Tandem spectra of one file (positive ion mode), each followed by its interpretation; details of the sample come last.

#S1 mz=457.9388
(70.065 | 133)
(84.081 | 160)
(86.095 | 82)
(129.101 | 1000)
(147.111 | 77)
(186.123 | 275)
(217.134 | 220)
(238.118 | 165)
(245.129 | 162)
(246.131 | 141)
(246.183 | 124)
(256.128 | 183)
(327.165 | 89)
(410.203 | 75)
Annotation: By mass alone: 84.081 C5H10N+, 70.065 C4H8N+. Retention time: 3.0 min.

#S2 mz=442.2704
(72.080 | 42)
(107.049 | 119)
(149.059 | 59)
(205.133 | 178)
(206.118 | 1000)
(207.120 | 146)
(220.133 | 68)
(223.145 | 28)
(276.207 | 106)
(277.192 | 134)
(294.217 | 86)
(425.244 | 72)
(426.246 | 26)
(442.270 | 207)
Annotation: Likely formula C25H35N3O4 ([M+H]+, ion C25H36N3O4+). Likely class: Phenols. Retention time: 3.1 min.
Ranked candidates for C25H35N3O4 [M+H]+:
NCCCCN(CCCNC(=O)CCc1ccc(O)cc1)C(=O)CCc1ccc(O)cc1 (in silico): 11%
O=C(CCc1ccc(O)cc1)NCCCCNCCCNC(=O)CCc1ccc(O)cc1 (in silico): 5%
other: 84%
Peak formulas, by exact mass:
m/z 72.080 C4H10N+
m/z 107.049 C7H7O+
m/z 149.059 C9H9O2+
m/z 205.133 C12H17N2O+
m/z 206.118 C12H16NO2+
m/z 220.133 C13H18NO2+
m/z 276.207 C16H26N3O+ (loss of C9H10O3)
m/z 294.217 C16H28N3O2+ (loss of C9H8O2)
m/z 425.244 C25H33N2O4+ (loss of NH3)
m/z 442.270 precursor

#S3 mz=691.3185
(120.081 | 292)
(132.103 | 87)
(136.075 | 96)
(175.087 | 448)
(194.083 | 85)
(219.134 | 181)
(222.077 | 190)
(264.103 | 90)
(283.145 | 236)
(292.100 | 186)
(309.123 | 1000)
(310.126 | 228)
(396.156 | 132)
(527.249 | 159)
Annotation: Best ion formula, uncertain: C33H47N4O12+. Retention time: 3.1 min.
Peak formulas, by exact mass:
m/z 120.081 C8H10N+
m/z 132.103 C6H14NO2+
m/z 136.075 C8H10NO+
m/z 175.087 C10H11N2O+
m/z 219.134 C9H19N2O4+
m/z 309.123 C18H17N2O3+

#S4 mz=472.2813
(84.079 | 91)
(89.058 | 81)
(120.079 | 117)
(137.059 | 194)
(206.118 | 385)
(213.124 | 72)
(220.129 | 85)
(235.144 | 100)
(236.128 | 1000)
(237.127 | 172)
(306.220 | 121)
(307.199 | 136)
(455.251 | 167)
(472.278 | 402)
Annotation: Best ion formula, uncertain: C26H38N3O5+. Retention time: 3.1 min.
Ranked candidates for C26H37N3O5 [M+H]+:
COc1cc(CCC(=O)NCCCN(CCCCN)C(=O)CCc2ccc(O)cc2)ccc1O (in silico): 7%
COc1cc(CCC(=O)NCCCCNCCCNC(=O)CCc2ccc(O)cc2)ccc1O (in silico): 3%
other: 90%
Peak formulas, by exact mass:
m/z 137.059 C8H9O2+
m/z 220.129 C8H18N3O4+
m/z 235.144 C13H19N2O2+
m/z 236.128 C13H18NO3+
m/z 237.127 C17H17O+
m/z 306.220 C22H28N+ (loss of C4H10N2O5)
m/z 455.251 C26H35N2O5+ (loss of NH3)
m/z 472.278 precursor

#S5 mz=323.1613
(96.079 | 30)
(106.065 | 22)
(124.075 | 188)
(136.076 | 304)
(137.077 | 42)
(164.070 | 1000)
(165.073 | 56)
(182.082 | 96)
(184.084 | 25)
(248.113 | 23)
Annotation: Best ion formula, uncertain: C16H23N2O5+. Retention time: 3.2 min.
Peak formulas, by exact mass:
m/z 124.075 C7H10NO+ (loss of C9H13NO4)
m/z 136.076 C8H10NO+ (loss of C8H13NO4)
m/z 164.070 C9H10NO2+ (loss of C7H13NO3)

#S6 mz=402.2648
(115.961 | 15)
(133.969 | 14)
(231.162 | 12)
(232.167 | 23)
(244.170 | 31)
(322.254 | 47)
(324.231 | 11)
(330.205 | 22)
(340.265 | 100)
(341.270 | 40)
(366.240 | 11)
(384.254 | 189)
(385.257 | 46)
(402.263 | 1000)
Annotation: Likely formula C24H35NO4 ([M+H]+, ion C24H36NO4+). Retention time: 3.4 min.
Peak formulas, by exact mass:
m/z 324.231 C22H30NO+ (loss of C2H6O3)
m/z 330.205 C20H28NO3+ (loss of C4H8O)
m/z 384.254 C24H34NO3+ (loss of H2O)
m/z 402.263 precursor

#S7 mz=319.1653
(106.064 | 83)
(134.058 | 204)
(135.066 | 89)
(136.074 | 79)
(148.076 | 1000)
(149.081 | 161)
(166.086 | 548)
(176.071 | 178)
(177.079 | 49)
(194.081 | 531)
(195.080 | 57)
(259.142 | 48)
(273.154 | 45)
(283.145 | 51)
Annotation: Likely formula C17H22N2O4 ([M+H]+, ion C17H23N2O4+). Retention time: 3.8 min.
Peak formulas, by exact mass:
m/z 148.076 C9H10NO+ (loss of C8H13NO3)
m/z 166.086 C9H12NO2+ (loss of C8H11NO2)
m/z 194.081 C10H12NO3+ (loss of C7H11NO)
m/z 195.080 C14H11O+ (loss of C3H12N2O3)
m/z 259.142 C15H19N2O2+ (loss of C2H4O2)
m/z 283.145 C17H19N2O2+ (loss of 2 H2O)

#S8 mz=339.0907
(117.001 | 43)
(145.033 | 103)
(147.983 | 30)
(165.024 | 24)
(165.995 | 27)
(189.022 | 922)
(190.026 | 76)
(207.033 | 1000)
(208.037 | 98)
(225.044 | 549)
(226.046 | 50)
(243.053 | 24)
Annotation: Likely siloxane background ion. Retention time: 3.9 min.

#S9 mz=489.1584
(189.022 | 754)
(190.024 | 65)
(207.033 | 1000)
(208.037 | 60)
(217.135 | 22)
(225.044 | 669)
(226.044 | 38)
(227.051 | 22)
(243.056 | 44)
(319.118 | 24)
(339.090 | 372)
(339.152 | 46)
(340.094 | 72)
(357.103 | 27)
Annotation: Likely siloxane background ion. Retention time: 3.9 min.

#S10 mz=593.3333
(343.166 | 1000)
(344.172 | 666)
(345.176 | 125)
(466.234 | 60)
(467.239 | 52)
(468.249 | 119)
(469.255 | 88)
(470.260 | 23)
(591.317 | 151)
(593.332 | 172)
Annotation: Likely formula C33H44N4O6 ([M+H]+, ion C33H45N4O6+). Likely class: Tetrapyrroles and derivatives. Retention time: 4.1 min.
Ranked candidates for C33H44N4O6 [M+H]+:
CCC1=C(C)C(=O)NC1CC1=NC(=Cc2[nH]c(CC3NC(=O)C(CC)C3C)c(C)c2CCC(=O)O)C(CCC(=O)O)=C1C (in silico): 12%
CCC=C(C)C(Cc1[nH]c(C=C2N=C(CC3NC(=O)C(C)=C3CC)C(C)=C2CCC(=O)O)c(CCC(=O)O)c1C)NC=O: 4%
other: 84%
Peak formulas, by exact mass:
m/z 343.166 C19H23N2O4+
m/z 344.172 C19H24N2O4+•
m/z 468.249 C26H34N3O5+ (loss of C7H11NO)
m/z 593.332 precursor

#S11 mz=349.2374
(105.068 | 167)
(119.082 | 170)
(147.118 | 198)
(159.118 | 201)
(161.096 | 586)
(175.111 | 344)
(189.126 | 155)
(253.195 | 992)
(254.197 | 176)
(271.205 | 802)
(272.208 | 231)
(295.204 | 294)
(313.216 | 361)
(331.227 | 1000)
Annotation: [M+H]+ of C21H32O4; best candidate, uncertain: Alfadolone, CC12CC(=O)C3C(CCC4CC(O)CCC43C)C1CCC2C(=O)CO. Likely class: Steroids and steroid derivatives. Retention time: 4.2 min.
Ranked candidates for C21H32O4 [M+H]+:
Alfadolone, CC12CC(=O)C3C(CCC4CC(O)CCC43C)C1CCC2C(=O)CO: 52%
CC(=O)C1(O)CCC2C3CCC4CC(O)CCC4(C)C3C(=O)CC21C: 19%
CC12CCC3C(CCC4=CC(=O)CC(O)C43C)C1CCC2C(O)CO: 5%
CC(=O)C1CCC2C3CCC4CC(O)C(O)CC4(C)C3C(=O)CC12C: 3%
other: 21%
Peak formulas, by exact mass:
m/z 161.096 C11H13O+ (loss of C10H20O3)
m/z 175.111 C12H15O+ (loss of C9H18O3)
m/z 253.195 C19H25+ (loss of C2H8O4)
m/z 271.205 C19H27O+ (loss of C2H6O3)
m/z 295.204 C21H27O+ (loss of 3 H2O)
m/z 313.216 C21H29O2+ (loss of 2 H2O)
m/z 331.227 C21H31O3+ (loss of H2O)

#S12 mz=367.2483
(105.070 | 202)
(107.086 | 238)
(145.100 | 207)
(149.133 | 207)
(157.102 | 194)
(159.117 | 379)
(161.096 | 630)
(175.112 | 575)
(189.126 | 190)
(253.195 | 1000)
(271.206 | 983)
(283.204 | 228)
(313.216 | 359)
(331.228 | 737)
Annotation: [M+H]+ of C21H34O5; best candidate, uncertain: Cortolone, CC12CCC(O)CC1CCC1C2C(=O)CC2(C)C1CCC2(O)C(O)CO. Likely class: Steroids and steroid derivatives. Retention time: 4.3 min.
Ranked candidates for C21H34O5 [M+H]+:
Cortolone, CC12CCC(O)CC1CCC1C2C(=O)CC2(C)C1CCC2(O)C(O)CO: 55%
other: 45%
Peak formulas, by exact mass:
m/z 105.070 C8H9+
m/z 107.086 C8H11+
m/z 145.100 C11H13+
m/z 149.133 C11H17+
m/z 159.117 C12H15+
m/z 161.096 C11H13O+
m/z 175.112 C12H15O+ (loss of C9H20O4)
m/z 253.195 C19H25+ (loss of C2H10O5)
m/z 271.206 C19H27O+ (loss of C2H8O4)
m/z 283.204 C20H27O+ (loss of CH8O4)
m/z 313.216 C21H29O2+ (loss of 3 H2O)

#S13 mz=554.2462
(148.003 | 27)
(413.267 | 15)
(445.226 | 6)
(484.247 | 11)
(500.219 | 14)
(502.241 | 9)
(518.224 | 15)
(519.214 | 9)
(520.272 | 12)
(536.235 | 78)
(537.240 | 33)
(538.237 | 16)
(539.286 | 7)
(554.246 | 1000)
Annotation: Candidate ion formulas, none certain: C34H37NO4P+, score 0.10. Precursor loses H2O to 536.235, 2 H2O to 518.224. Retention time: 4.5 min.

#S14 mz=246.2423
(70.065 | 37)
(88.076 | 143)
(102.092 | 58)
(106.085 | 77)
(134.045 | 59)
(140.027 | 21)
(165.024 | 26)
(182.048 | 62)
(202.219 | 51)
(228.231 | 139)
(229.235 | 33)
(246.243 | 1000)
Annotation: Ion formula C14H32NO2+; adduct and structure open. A better scan would help confirm this. Retention time: 4.5 min.
Peak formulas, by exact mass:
m/z 228.231 C14H30NO+ (loss of H2O)
m/z 246.243 precursor

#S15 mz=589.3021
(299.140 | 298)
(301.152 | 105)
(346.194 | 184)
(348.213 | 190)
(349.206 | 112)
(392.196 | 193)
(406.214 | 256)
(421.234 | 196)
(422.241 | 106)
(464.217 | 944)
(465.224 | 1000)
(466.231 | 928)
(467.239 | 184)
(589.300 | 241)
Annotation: Likely formula C33H40N4O6 ([M+H]+, ion C33H41N4O6+). Likely class: Tetrapyrroles and derivatives. Retention time: 4.6 min.
Ranked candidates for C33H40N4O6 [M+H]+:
CC=C1C(=CC2=NC(=Cc3[nH]c(CC4NC(=O)C(CC)=C4C)c(C)c3CCC(=O)O)C(CCC(=O)O)=C2C)NC(=O)C1C (in silico): 13%
other: 87%
Peak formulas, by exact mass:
m/z 299.140 C20H17N3+•
m/z 301.152 C14H23NO6+•
m/z 348.213 C15H30N3O6+
m/z 392.196 C23H26N3O3+ (loss of C10H15NO3)
m/z 421.234 C22H33N2O6+ (loss of C11H8N2)
m/z 422.241 C25H32N3O3+ (loss of C8H9NO3)
m/z 464.217 C26H30N3O5+ (loss of C7H11NO)
m/z 465.224 C26H31N3O5+•
m/z 466.231 C26H32N3O5+ (loss of C7H9NO)
m/z 467.239 C26H33N3O5+•
m/z 589.300 precursor

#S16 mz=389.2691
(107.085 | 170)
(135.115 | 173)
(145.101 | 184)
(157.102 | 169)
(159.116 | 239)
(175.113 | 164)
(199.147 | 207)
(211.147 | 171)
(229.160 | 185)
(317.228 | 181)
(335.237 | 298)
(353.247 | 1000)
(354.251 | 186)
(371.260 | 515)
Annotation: Likely CC(CCC(=O)O)C1CCC2C3C(O)C(O)C4CC(O)CCC4(C)C3CC(O)C12C or a close isomer (C24H40O6, [M+H-2H2O]+). Likely class: Steroids and steroid derivatives. Retention time: 4.6 min.
Ranked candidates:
3beta,7alpha,12alpha-Trihydroxychol-5-en-24-oic Acid, CC(CCC(=O)O)C1CCC2C3C(O)C=C4CC(O)CCC4(C)C3CC(O)C12C as [M+H-H2O]+: 11%
CC(CCC(=O)O)C1CCC2C3C(O)C(O)C4CC(O)CCC4(C)C3CC(O)C12C as [M+H-2H2O]+: 5%
CC(CCC(=O)O)C1CCC2C3C(=O)C(O)C4CC(O)CCC4(C)C3CCC12C as [M+H-H2O]+: 4%
other: 80%
Peak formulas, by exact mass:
m/z 107.085 C8H11+
m/z 145.101 C11H13+
m/z 159.116 C12H15+
m/z 199.147 C15H19+ (loss of C9H18O4)
m/z 211.147 C16H19+ (loss of C8H18O4)
m/z 335.237 C24H31O+ (loss of 3 H2O)
m/z 353.247 C24H33O2+ (loss of 2 H2O)

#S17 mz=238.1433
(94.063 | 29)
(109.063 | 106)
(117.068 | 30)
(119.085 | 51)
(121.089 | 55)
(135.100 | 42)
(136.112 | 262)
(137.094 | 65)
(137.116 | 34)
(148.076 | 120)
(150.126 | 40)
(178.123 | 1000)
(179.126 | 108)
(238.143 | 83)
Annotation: Likely formula C13H19NO3 ([M+H]+, ion C13H20NO3+). A better scan would help confirm this. Retention time: 4.9 min.
Peak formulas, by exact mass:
m/z 119.085 C9H11+ (loss of C4H9NO3)
m/z 136.112 C9H14N+ (loss of C4H6O3)
m/z 178.123 C11H16NO+ (loss of C2H4O2)
m/z 238.143 precursor

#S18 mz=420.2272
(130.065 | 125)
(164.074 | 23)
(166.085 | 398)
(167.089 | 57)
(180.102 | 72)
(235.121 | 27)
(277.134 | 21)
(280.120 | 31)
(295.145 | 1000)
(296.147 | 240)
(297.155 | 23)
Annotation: Best ion formula, uncertain: C25H30N3O3+. Another ion of the same compound would help confirm this. Retention time: 5.0 min.

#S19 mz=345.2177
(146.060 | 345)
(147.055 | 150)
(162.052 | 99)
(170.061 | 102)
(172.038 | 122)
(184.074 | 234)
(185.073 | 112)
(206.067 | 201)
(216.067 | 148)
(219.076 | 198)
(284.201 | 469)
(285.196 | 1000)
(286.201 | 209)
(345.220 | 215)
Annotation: Likely formula C20H28N2O3 ([M+H]+, ion C20H29N2O3+). Retention time: 5.3 min.
Peak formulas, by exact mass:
m/z 146.060 C9H8NO+ (loss of C11H21NO2)
m/z 147.055 C8H7N2O+ (loss of C12H22O2)
m/z 184.074 C12H10NO+ (loss of C8H19NO2)
m/z 219.076 C11H11N2O3+ (loss of C9H18)
m/z 284.201 C19H26NO+ (loss of CH3NO2)
m/z 285.196 C18H25N2O+ (loss of C2H4O2)
m/z 345.220 precursor

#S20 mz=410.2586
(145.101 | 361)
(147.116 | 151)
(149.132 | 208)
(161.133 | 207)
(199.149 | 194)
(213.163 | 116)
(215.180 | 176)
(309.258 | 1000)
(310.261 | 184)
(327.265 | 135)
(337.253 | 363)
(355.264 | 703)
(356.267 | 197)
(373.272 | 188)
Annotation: By mass alone: 149.132 C11H17+, 147.116 C11H15+, 145.101 C11H13+. Retention time: 5.7 min.

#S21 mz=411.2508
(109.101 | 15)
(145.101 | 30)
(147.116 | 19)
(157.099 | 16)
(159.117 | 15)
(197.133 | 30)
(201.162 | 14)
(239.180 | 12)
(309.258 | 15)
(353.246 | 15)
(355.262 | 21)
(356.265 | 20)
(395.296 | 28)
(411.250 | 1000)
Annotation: [M+Na]+ of C24H36O4; best candidate, uncertain: 3,12-Diketocholanic acid, CC(CCC(=O)O)C1CCC2C3CCC4CC(=O)CCC4(C)C3CC(=O)C12C. Likely class: Steroids and steroid derivatives. Retention time: 5.7 min.
Ranked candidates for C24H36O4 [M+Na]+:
3,12-Diketocholanic acid, CC(CCC(=O)O)C1CCC2C3CCC4CC(=O)CCC4(C)C3CC(=O)C12C: 52%
other: 48%
Peak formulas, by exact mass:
m/z 109.101 C8H13+
m/z 145.101 C11H13+
m/z 147.116 C11H15+
m/z 159.117 C12H15+
m/z 309.258 C23H33+ (loss of CH3NaO4)
m/z 353.246 C24H33O2+ (loss of H3NaO2)
m/z 411.250 precursor

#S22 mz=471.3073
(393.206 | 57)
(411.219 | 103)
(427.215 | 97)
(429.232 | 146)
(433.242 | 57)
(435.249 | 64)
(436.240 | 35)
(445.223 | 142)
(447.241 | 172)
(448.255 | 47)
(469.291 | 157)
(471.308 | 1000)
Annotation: Ion formula C27H44NaO5+; adduct and structure open. Another ion of the same compound would help confirm this. Retention time: 5.8 min.

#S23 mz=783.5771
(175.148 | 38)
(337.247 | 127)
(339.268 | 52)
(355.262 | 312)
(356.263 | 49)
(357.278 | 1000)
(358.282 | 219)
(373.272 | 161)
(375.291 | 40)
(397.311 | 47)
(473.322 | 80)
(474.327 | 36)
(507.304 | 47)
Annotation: Tentatively CC(CCC(=O)O)C1CCC2C3C(O)CC4CC(OC(=O)CCC(C)C5CCC6C7C(O)CC8CC(O)CCC8(C)C7CC(O)C56C)CCC4(C)C3CCC12C or a related isomer (C48H78O8, [M+H]+). Retention time: 6.1 min.
Ranked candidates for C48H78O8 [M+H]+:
CC(CCC(=O)O)C1CCC2C3C(O)CC4CC(OC(=O)CCC(C)C5CCC6C7C(O)CC8CC(O)CCC8(C)C7CC(O)C56C)CCC4(C)C3CCC12C: 38%
CC(CCC(=O)OC1CCC2(C)C(C1)CC(O)C1C2CC(O)C2(C)C(C(C)CCC(=O)O)CCC12)C1CCC2C3CCC4CC(O)CCC4(C)C3CC(O)C12C: 10%
CC(CCC(=O)OC1CCC2(C)C(C1)CC(O)C1C2CC(O)C2(C)C(C(C)CCC(=O)O)CCC12)C1CCC2C3C(O)CC4CC(O)CCC4(C)C3CCC12C: 7%
other: 45%
Peak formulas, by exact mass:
m/z 339.268 C24H35O+
m/z 355.262 C24H35O2+
m/z 357.278 C24H37O2+
m/z 373.272 C24H37O3+

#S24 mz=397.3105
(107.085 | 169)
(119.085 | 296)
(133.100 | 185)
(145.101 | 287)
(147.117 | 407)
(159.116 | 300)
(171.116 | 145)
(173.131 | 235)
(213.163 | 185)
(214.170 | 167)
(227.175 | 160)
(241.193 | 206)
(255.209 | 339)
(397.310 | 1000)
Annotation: Best ion formula, uncertain: C27H41O2+. Retention time: 6.1 min.
Peak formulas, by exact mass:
m/z 107.085 C8H11+
m/z 119.085 C9H11+
m/z 133.100 C10H13+
m/z 145.101 C11H13+
m/z 147.117 C11H15+
m/z 159.116 C12H15+
m/z 171.116 C13H15+
m/z 173.131 C13H17+
m/z 213.163 C16H21+ (loss of C11H20O2)
m/z 255.209 C19H27+ (loss of C8H14O2)
m/z 397.310 precursor

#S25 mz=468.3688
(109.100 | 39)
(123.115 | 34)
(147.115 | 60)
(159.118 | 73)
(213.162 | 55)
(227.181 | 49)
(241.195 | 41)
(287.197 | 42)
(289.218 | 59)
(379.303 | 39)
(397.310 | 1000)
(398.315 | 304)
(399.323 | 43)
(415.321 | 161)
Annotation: Likely trihydroxycholestanoic acid, CC(CCCC(C)C1CCC2C3C(O)CC4CC(O)CCC4(C)C3CC(O)C12C)C(=O)O or a close isomer (C27H46O5, [M+NH4]+). Likely class: Steroids and steroid derivatives. A better scan would help confirm this. Retention time: 6.1 min.
Ranked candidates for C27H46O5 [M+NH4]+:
trihydroxycholestanoic acid, CC(CCCC(C)C1CCC2C3C(O)CC4CC(O)CCC4(C)C3CC(O)C12C)C(=O)O: 10%
CCCC1C(O)C2C(CC(O)C3(C)C(C(C)CCC(=O)O)CCC23)C2(C)CCC(O)CC12: 6%
1beta,3alpha,7alpha-trihydroxy-5beta-cholestan-26-oic acid, CC(CCCC(C)C1CCC2C3C(O)CC4CC(O)CC(O)C4(C)C3CCC12C)C(=O)O: 5%
CC(CCCC(C)C1CC(O)C2C3C(O)CC4CC(O)CCC4(C)C3CCC12C)C(=O)O: 4%
other: 75%
Peak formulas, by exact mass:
m/z 213.162 C16H21+
m/z 241.195 C18H25+
m/z 397.310 C27H41O2+ (loss of H9NO3)
m/z 415.321 C27H43O3+ (loss of 2 H2O + NH3)

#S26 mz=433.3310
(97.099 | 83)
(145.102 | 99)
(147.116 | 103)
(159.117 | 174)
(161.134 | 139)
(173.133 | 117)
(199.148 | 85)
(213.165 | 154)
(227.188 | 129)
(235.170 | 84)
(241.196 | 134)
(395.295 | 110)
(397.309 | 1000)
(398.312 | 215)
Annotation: Likely trihydroxycholestanoic acid, CC(CCCC(C)C1CCC2C3C(O)CC4CC(O)CCC4(C)C3CC(O)C12C)C(=O)O or a close isomer (C27H46O5, [M+H-H2O]+). Likely class: Steroids and steroid derivatives. Retention time: 6.1 min.
Ranked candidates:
trihydroxycholestanoic acid, CC(CCCC(C)C1CCC2C3C(O)CC4CC(O)CCC4(C)C3CC(O)C12C)C(=O)O as [M+H-H2O]+: 12%
3beta,7alpha-Dihydroxy-5-cholestenoate, CC(CCCC(C)C1CCC2C3C(O)C=C4CC(O)CCC4(C)C3CCC12C)C(=O)O as [M+H]+: 4%
3beta,4beta-dihydroxycholest-5-en-26-oate, CC(CCCC(C)C1CCC2C3CC=C4C(O)C(O)CCC4(C)C3CCC12C)C(=O)O as [M+H]+: 4%
other: 80%
Peak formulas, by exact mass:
m/z 145.102 C11H13+
m/z 147.116 C11H15+
m/z 159.117 C12H15+
m/z 199.148 C15H19+
m/z 397.309 C27H41O2+ (loss of 2 H2O)

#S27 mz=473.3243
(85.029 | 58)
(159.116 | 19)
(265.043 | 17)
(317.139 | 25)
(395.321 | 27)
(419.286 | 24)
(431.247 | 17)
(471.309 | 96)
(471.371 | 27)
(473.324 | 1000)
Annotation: Ion formula C27H46NaO5+; adduct and structure open. A better scan would help confirm this. Retention time: 6.1 min.

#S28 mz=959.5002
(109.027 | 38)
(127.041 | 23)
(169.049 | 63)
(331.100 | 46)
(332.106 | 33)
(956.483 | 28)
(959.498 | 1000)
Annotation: Best ion formula, uncertain: C49H76NaO17+. A better scan would help confirm this. Retention time: 6.6 min.
Peak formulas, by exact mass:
m/z 109.027 C6H5O2+
m/z 169.049 C8H9O4+
m/z 331.100 C12H20NaO9+
m/z 959.498 precursor

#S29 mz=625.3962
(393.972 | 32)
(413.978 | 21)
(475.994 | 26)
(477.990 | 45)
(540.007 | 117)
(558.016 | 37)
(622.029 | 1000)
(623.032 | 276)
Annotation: Best ion formula, uncertain: C34H57O10+. This spectrum alone may not be enough to confirm it. Much of the strong signal is not assigned to this ion. Retention time: 6.7 min.

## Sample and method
Species: Acinonyx jubatus
Acquired on: maXis
Preparation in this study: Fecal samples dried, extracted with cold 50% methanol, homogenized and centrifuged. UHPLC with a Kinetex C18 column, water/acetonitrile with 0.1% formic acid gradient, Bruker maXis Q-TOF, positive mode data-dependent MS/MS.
Material: feces
Extract: 50% methanol
Treatment: diet transition phase 2
Method: C18 UHPLC, maXis Q-TOF, positive mode
Title: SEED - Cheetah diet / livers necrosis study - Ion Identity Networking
